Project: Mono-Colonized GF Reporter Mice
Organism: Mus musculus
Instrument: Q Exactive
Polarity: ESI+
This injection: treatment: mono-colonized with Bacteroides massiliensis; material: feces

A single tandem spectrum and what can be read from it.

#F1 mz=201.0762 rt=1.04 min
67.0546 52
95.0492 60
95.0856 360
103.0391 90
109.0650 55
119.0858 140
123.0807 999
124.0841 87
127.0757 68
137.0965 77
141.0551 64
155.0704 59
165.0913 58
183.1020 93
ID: Main product ions: 127.0757 C7H11O2+, 103.0391 C4H7O3+, 95.0856 C7H11+. Ion formula probably C9H13O5+. Estimated probability 0.69.
